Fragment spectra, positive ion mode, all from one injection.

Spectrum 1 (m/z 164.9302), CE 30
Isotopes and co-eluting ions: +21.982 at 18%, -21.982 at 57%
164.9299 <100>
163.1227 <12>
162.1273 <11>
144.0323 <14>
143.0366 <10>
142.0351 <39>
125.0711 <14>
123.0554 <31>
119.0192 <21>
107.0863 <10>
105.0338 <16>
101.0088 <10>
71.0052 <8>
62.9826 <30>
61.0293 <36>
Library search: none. Formula: undetermined. Elutes at 14.6 min.

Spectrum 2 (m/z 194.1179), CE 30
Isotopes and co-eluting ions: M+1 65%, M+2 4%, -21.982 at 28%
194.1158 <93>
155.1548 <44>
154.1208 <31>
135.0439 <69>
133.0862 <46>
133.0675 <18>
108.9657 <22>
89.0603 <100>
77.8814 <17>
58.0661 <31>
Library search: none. Formula: undetermined. Losses from the precursor: C3H9N to 135.0439. Low-mass fragments fit 89.0603 C4H9O2+. Elutes at 14.7 min.

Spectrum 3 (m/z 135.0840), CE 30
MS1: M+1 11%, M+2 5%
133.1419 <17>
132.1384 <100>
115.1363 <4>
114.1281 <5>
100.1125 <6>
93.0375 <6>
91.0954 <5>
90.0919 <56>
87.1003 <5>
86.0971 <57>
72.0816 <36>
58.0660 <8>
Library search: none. Formula: undetermined. Low-mass fragments fit 72.0816 C4H10N+. Elutes at 14.8 min.

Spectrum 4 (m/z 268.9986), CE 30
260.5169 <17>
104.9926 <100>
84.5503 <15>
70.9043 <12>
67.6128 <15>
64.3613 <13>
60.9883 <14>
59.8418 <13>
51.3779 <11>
Likely salt cluster ion: C6H9O6Na4+. This scan alone may not settle the call. (p = 0.95) The spectrum may be mixed. Elutes at 14.8 min.

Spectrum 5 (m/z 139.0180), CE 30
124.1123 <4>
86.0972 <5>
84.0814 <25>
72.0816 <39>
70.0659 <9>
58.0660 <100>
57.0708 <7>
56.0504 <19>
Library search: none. Formula: undetermined. The spectrum may be mixed. Elutes at 14.8 min.

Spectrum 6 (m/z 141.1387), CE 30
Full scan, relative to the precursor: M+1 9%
141.1386 <100> C8H17N2+ precursor
139.1230 <9>
124.1120 <3> C8H14N+
102.1282 <69> C6H16N+
102.0919 <3>
84.0814 <15> C5H10N+
72.0816 <20> C4H10N+
70.0659 <5> C4H8N+
60.0817 <9> C3H10N+
58.0660 <52> C3H8N+
57.0709 <4> C4H9+
56.0504 <11> C3H6N+
Ion C8H17N2+, likely [M+H]+ of C8H16N2; structure open. (p = 0.72). Elutes at 14.8 min.

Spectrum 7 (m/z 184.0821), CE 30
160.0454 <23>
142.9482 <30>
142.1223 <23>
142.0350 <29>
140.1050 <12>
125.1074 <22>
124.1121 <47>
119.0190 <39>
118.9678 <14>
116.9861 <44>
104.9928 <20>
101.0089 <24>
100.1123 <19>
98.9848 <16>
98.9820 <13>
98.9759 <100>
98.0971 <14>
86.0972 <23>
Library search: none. Formula: undetermined. The spectrum may be mixed. Elutes at 14.8 min.

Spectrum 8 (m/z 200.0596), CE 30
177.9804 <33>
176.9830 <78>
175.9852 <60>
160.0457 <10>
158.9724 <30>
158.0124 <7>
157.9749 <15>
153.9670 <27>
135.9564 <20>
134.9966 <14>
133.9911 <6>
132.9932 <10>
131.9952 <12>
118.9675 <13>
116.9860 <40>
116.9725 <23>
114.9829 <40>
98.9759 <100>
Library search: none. Formula: undetermined. The spectrum may be mixed. Elutes at 14.8 min.

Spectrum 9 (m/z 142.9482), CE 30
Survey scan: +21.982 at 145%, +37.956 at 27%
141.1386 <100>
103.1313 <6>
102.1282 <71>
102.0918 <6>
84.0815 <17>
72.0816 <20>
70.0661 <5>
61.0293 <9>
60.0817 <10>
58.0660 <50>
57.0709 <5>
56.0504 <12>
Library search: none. Formula: undetermined. Elutes at 14.9 min.

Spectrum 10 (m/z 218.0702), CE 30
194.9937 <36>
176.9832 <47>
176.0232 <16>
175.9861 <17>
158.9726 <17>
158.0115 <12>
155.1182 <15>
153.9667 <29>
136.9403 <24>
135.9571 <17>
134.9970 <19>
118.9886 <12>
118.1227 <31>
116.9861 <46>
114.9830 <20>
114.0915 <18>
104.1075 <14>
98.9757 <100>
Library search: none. Formula: undetermined. Low-mass fragments fit 114.0915 C6H12NO+. The spectrum may be mixed. Elutes at 14.9 min.

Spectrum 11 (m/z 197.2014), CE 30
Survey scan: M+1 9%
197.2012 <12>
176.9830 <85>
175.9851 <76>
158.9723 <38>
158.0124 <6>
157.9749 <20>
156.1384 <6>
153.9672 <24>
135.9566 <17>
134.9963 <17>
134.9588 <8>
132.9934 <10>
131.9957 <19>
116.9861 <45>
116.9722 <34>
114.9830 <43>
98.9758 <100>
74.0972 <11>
Ion formula probably C12H25N2+. This spectrum alone may not be enough to confirm it. Some main peaks are unassigned, so the spectrum may be mixed. Elutes at 14.9 min.

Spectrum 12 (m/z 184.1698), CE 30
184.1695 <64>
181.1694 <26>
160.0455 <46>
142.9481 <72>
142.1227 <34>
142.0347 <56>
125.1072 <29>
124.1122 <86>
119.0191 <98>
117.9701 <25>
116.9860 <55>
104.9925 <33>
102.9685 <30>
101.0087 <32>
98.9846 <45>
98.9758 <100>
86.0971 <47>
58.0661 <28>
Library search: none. Formula: undetermined. Losses from the precursor: C3H6 to 142.1227. Low-mass fragments fit 124.1122 C8H14N+, 86.0971 C5H12N+. The spectrum may be mixed. Elutes at 14.9 min.

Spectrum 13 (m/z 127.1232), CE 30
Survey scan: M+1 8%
127.1231 <100> C7H15N2+ precursor
125.1075 <8>
124.1122 <4>
110.0968 <4> C7H12N+
99.0809 <7>
88.1127 <51> C5H14N+
86.0972 <4> C5H12N+
84.0815 <4> C5H10N+
72.0815 <4> C4H10N+
70.0659 <22> C4H8N+
59.0694 <4>
58.0660 <82> C3H8N+
56.0504 <17> C3H6N+
Ion C7H15N2+, likely [M+H]+ of C7H14N2; structure open. (p = 0.71). Elutes at 14.9 min.

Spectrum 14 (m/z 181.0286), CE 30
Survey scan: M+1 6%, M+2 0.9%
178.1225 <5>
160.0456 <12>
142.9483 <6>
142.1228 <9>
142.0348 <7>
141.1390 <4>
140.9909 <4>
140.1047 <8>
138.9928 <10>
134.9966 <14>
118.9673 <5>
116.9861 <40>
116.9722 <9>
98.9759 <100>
Likely calcium adduct ion: CaC6H9N2O2+. (p = 0.68). Elutes at 14.9 min.

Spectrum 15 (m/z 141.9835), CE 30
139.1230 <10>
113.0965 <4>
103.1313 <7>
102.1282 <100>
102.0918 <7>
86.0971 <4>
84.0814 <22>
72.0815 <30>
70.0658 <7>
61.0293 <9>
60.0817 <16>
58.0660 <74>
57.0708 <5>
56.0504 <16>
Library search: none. Formula: undetermined. The spectrum may be mixed. Elutes at 14.9 min.

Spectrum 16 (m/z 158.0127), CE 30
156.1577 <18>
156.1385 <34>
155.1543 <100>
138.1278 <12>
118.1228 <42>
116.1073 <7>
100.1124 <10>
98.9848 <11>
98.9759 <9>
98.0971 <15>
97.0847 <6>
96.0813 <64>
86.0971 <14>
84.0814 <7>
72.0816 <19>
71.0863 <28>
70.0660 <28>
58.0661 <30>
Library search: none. Formula: undetermined. The spectrum may be mixed. Elutes at 14.9 min.

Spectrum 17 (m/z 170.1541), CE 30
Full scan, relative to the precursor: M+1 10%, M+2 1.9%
170.1539 <100> C10H20NO+ precursor
142.1308 <6>
141.1274 <56> C9H17O+
132.1382 <6> C7H18NO+
128.9535 <5>
124.1205 <5>
123.1170 <49> C9H15+
112.1127 <9> C7H14N+
111.0920 <48>
110.0969 <13> C7H12N+
100.1126 <5> C6H14N+
89.0716 <15>
86.0972 <9> C5H12N+
84.0813 <6> C5H10N+
83.0862 <22> C6H11+
72.0816 <8> C4H10N+
72.0452 <12> C3H6NO+
70.0658 <6> C4H8N+
Ion C10H20NO+, likely [M+H]+ of C10H19NO; structure open. (p = 0.81). Elutes at 14.9 min.

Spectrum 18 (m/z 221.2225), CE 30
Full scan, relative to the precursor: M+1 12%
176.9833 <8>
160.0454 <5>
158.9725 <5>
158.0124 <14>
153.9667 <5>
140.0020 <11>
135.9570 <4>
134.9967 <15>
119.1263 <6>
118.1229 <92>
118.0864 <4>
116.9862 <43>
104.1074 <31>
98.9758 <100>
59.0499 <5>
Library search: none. Formula: undetermined. Low-mass fragments fit 118.1229 C6H16NO+, 104.1074 C5H14NO+. Elutes at 14.9 min.

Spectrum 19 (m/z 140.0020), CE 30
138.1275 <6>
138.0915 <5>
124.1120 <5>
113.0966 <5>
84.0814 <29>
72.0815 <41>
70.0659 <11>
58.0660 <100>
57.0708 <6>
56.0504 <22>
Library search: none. Formula: undetermined. The spectrum may be mixed. Elutes at 14.9 min.

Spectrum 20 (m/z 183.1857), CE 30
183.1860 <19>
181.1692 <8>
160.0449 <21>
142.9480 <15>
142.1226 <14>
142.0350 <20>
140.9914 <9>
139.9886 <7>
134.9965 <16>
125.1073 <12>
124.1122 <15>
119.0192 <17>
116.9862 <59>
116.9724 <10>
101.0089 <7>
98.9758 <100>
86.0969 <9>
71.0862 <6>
Ion formula probably C11H23N2+. This spectrum alone may not be enough to confirm it. Some main peaks are unassigned, so the spectrum may be mixed. The spectrum may be mixed. Elutes at 14.9 min.

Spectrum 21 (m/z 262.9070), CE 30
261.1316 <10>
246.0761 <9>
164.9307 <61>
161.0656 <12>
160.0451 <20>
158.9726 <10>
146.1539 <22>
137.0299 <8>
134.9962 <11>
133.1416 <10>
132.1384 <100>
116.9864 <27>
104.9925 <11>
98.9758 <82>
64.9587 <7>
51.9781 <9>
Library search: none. Formula: undetermined. Losses from the precursor: H3PO4 to 164.9307. The spectrum may be mixed. Elutes at 14.9 min.

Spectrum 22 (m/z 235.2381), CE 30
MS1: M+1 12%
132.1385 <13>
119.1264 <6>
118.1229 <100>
The ion at 118.1229 would be the monomer if this is a proton-bound dimer. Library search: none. Formula: undetermined. Low-mass fragments fit 132.1385 C7H18NO+, 118.1229 C6H16NO+. Elutes at 14.9 min.

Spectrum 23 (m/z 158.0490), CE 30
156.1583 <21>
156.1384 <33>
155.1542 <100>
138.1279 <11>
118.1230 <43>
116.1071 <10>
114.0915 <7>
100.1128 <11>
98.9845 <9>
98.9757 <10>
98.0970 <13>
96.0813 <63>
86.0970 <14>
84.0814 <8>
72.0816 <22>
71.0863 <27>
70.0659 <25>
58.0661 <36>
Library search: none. Formula: undetermined. The spectrum may be mixed. Elutes at 14.9 min.

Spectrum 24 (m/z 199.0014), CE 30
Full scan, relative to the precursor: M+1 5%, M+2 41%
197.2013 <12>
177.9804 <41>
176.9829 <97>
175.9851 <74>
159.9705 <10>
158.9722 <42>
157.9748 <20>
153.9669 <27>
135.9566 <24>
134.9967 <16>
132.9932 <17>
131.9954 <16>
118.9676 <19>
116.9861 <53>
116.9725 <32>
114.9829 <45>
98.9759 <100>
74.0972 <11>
Likely inorganic or metal-containing ion. (p = 0.80). Elutes at 14.9 min.

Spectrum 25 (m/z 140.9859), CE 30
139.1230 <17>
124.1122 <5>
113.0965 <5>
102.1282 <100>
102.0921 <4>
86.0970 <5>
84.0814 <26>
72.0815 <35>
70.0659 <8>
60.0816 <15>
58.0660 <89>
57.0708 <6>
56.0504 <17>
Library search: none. Formula: undetermined. The spectrum may be mixed. Elutes at 14.9 min.

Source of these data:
Organism: Homo sapiens
Acquired on: Thermo Q Exactive Orbitrap
Study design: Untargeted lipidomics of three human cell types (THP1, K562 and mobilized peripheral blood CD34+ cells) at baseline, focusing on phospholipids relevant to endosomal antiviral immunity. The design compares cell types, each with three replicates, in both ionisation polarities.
Material: cultured cells
Strain: K562
Genotype: IFITM3 overexpression
Sample metadata: group: K562 Oe-IFITM3; chromatography: Reversed phase; ACQUITY UPLC HSS T3 (150 x 2.1mm,1.8um)
Project: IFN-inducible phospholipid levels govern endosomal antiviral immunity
